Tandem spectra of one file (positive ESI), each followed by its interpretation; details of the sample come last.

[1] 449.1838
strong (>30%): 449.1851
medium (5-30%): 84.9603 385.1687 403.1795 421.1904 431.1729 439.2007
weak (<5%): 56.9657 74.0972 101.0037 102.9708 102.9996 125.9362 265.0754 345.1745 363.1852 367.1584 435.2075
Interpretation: Mass differences fit CO to 421.1904, CH2O2 to 403.1795, CH2O2 + H2O to 385.1687.

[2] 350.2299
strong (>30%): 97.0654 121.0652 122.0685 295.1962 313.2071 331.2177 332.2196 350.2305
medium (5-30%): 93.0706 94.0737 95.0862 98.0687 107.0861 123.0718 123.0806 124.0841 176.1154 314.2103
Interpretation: By mass alone: 123.0806 C8H11O+, 121.0652 C8H9O+, 107.0861 C8H11+, 97.0654 C6H9O+, 95.0862 C7H11+, 93.0706 C7H9+.

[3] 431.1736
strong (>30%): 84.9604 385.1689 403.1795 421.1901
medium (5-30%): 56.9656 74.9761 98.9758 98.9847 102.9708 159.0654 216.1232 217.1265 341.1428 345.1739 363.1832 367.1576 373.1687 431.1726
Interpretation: Mass differences fit CO to 403.1795, CH2O2 to 385.1689.

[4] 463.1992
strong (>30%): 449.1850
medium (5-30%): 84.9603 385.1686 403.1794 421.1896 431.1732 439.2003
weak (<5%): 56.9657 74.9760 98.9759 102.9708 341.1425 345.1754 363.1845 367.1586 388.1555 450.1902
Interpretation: Mass differences fit C2H2O to 421.1896, C2H4O2 to 403.1794.

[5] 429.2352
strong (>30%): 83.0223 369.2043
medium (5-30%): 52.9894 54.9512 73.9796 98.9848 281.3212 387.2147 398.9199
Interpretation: Ranked ion formulas (unconfirmed): C22H34N2NaO5+ (score 0.14, explains 69%).

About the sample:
Acquired on: Q Exactive
Preparation in this study: Chemical standards in plate wells, analysed by LC-MS/MS on a Q Exactive.
Material: chemical standards (plate 2)
Run type: standard
Method: Q Exactive, re-run after instrument repair
Title: MSMS-Chooser - GNPS00002 CORRECT
Tags: GNPS, MSMS-Chooser, Chemical Standards
